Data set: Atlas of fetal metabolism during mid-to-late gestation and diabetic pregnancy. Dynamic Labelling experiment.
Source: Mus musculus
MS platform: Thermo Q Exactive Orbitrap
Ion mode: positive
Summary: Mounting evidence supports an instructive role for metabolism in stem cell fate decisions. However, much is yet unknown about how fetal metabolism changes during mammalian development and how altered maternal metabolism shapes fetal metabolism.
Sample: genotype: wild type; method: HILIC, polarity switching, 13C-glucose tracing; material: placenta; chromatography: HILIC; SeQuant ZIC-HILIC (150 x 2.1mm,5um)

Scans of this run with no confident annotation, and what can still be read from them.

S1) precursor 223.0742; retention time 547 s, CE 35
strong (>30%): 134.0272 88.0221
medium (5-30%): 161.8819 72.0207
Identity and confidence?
[M+H]+ of C7H14N2O4S; best candidate, uncertain: Cystathionine, NC(CCSCC(N)C(=O)O)C(=O)O.
Assigned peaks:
134.0272 C4H8NO2S+ loss of C3H7NO2
88.0221 C3H6NS+
Ranked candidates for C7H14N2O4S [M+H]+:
Cystathionine, NC(CCSCC(N)C(=O)O)C(=O)O (68%)
CC(SCC(N)C(=O)O)C(N)C(=O)O (5%)
not listed (27%)

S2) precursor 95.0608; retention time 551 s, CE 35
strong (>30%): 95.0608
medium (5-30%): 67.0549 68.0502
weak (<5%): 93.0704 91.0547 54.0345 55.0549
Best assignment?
C5H7N2+; most likely C5H6N2 as [M+H]+. No structure assigned.

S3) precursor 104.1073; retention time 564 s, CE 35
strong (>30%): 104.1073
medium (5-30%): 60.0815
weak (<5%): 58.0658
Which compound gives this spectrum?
Best ion formula, uncertain: C5H14NO+.
Assigned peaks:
104.1073 C5H14NO+ precursor
60.0815 C3H10N+ loss of C2H4O
58.0658 C3H8N+ loss of C2H6O

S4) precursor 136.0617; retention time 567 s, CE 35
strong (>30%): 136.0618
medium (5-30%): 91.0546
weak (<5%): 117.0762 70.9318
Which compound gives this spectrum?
Best ion formula, uncertain: C5H6N5+. The spectrum may be mixed.

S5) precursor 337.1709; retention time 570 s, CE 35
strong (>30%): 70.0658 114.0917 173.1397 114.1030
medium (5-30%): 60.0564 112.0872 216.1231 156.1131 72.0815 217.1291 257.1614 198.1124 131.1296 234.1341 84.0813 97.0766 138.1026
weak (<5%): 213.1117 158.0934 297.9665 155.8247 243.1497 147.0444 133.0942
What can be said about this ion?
Best ion formula, uncertain: C12H25N4O7+.
Assigned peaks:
257.1614 C11H21N4O3+ loss of CH4O4
234.1341 C10H20NO5+
217.1291 C8H17N4O3+
216.1231 C10H18NO4+
198.1124 C10H16NO3+
173.1397 C7H17N4O+
156.1131 C7H14N3O+
138.1026 C7H12N3+
131.1296 C5H15N4+
114.1030 C5H12N3+
114.0917 C6H12NO+
112.0872 C5H10N3+
97.0766 C5H9N2+
84.0813 C5H10N+
72.0815 C4H10N+
70.0658 C4H8N+

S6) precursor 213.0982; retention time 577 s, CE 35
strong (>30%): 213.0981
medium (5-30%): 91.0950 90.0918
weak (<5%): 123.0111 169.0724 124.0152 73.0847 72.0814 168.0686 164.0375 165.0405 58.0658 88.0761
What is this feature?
Ion formula C7H18NO4S+; adduct and structure open. What was isolated is the M+1 isotope of that ion.

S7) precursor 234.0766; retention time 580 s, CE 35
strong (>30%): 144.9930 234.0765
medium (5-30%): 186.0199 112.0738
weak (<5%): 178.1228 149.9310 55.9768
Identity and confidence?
[M+Na]+ of C7H17NO4S; best candidate, uncertain: C[N+](C)(CCO)CCCS(=O)(=O)[O-].
Assigned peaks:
234.0765 C7H17NNaO4S+ precursor
144.9930 C3H6NaO3S+ loss of C4H11NO
112.0738 C4H11NNaO+
Ranked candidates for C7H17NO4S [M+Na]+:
C[N+](C)(CCO)CCCS(=O)(=O)[O-] (53%)
not listed (47%)

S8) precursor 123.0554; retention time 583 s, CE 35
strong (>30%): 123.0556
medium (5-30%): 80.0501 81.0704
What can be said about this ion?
Tentatively Nicotinamide, NC(=O)c1cccnc1 or a related isomer (C6H6N2O, [M+H]+).
Assigned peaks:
123.0556 C6H7N2O+ precursor
80.0501 C5H6N+ loss of HNCO
Ranked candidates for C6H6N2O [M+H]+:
Nicotinamide, NC(=O)c1cccnc1 (37%)
not listed (63%)

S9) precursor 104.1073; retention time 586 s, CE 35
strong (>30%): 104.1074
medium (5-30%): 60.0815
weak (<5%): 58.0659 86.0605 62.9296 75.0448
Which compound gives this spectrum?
Tentatively Choline, C[N+](C)(C)CCO or a related isomer (C5H14NO, [M]+). Class: Organonitrogen compounds.
Assigned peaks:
104.1074 C5H14NO+ precursor
60.0815 C3H10N+ loss of C2H4O
58.0659 C3H8N+ loss of C2H6O
Ranked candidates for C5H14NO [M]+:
Choline, C[N+](C)(C)CCO (37%)
not listed (63%)

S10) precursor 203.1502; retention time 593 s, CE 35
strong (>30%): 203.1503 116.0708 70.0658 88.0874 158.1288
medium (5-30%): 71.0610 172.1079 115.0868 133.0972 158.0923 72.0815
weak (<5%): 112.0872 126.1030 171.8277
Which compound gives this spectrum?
Tentatively Symmetric dimethylarginine, CN=C(NC)NCCCC(N)C(=O)O or a related isomer (C8H18N4O2, [M+H]+).
Assigned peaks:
203.1503 C8H19N4O2+ precursor
172.1079 C7H14N3O2+ loss of CH5N
158.1288 C7H16N3O+ loss of CH3NO
158.0923 C6H12N3O2+ loss of C2H7N
133.0972 C5H13N2O2+ loss of C3H6N2
116.0708 C5H10NO2+ loss of C3H9N3
115.0868 C5H11N2O+ loss of C3H8N2O
88.0874 C3H10N3+
72.0815 C4H10N+
71.0610 C3H7N2+
70.0658 C4H8N+
Ranked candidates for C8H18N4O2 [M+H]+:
Symmetric dimethylarginine, CN=C(NC)NCCCC(N)C(=O)O (26%)
N,N-dimethylarginine, [H]N=C(NCCCC(N)C(=O)O)N(C)C (12%)
not listed (62%)

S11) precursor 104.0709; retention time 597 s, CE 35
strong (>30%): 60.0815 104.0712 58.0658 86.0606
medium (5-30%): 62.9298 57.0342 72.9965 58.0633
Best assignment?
[M+H]+ of C4H9NO2; probably 3-aminoisobutanoic acid, CC(CN)C(=O)O or a near isomer.
Assigned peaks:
104.0712 C4H10NO2+ precursor
86.0606 C4H8NO+ loss of H2O
60.0815 C3H10N+ loss of CO2
58.0658 C3H8N+ loss of CH2O2
57.0342 C3H5O+ loss of CH5NO
Ranked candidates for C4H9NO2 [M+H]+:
3-aminoisobutanoic acid, CC(CN)C(=O)O (44%)
not listed (56%)

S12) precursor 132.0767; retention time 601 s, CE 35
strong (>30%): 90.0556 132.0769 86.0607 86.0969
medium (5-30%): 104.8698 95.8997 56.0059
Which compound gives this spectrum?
Likely Creatine, CN(CC(=O)O)C(=N)N (C4H9N3O2, [M+H]+).

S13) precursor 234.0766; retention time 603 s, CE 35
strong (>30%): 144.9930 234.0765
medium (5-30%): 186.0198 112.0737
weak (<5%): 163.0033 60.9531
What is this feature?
[M+Na]+ of C7H17NO4S; best candidate, uncertain: C[N+](C)(CCO)CCCS(=O)(=O)[O-].
Assigned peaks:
234.0765 C7H17NNaO4S+ precursor
144.9930 C3H6NaO3S+ loss of C4H11NO
112.0737 C4H11NNaO+
Ranked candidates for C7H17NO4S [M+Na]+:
C[N+](C)(CCO)CCCS(=O)(=O)[O-] (53%)
not listed (47%)

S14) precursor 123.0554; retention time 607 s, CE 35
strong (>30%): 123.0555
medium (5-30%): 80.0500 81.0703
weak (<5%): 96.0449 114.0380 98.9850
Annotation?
[M+H]+ of C6H6N2O; best candidate, uncertain: Nicotinamide, NC(=O)c1cccnc1. Class: Pyridines and derivatives.
Assigned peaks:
123.0555 C6H7N2O+ precursor
96.0449 C5H6NO+ loss of HCN
80.0500 C5H6N+ loss of HNCO
Ranked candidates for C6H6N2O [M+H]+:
Nicotinamide, NC(=O)c1cccnc1 (51%)
Isonicotinamide, NC(=O)c1ccncc1 (20%)
not listed (29%)

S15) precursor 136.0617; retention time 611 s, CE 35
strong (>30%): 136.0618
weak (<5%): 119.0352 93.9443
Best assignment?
Ion formula C5H6N5+; adduct and structure open. This scan alone may not settle the call.
Assigned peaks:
136.0618 C5H6N5+ precursor
119.0352 C5H3N4+ loss of NH3

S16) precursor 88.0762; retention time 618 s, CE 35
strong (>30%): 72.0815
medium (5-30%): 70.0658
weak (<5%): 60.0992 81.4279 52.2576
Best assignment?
Ion formula C4H10NO+; adduct and structure open.

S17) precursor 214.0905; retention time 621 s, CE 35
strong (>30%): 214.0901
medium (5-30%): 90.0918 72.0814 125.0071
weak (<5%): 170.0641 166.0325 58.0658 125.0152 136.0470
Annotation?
Best ion formula, uncertain: C7H18NO4S+. What was isolated is the M+2 isotope of that ion.

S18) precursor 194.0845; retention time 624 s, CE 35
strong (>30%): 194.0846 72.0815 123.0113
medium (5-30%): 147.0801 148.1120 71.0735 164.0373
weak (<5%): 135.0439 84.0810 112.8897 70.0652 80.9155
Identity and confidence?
Best ion formula, uncertain: C7H16NO3S+.
Assigned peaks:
194.0846 C7H16NO3S+ precursor
164.0373 C5H10NO3S+ loss of C2H6
123.0113 C3H7O3S+ loss of C4H9N
84.0810 C5H10N+
72.0815 C4H10N+

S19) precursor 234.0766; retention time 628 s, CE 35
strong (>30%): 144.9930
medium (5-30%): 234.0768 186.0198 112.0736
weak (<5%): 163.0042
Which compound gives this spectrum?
[M+Na]+ of C7H17NO4S; best candidate, uncertain: C[N+](C)(CCO)CCCS(=O)(=O)[O-].
Assigned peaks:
234.0768 C7H17NNaO4S+ precursor
163.0042 C3H8NaO4S+ loss of C4H9N
144.9930 C3H6NaO3S+ loss of C4H11NO
112.0736 C4H11NNaO+
Ranked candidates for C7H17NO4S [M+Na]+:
C[N+](C)(CCO)CCCS(=O)(=O)[O-] (53%)
not listed (47%)
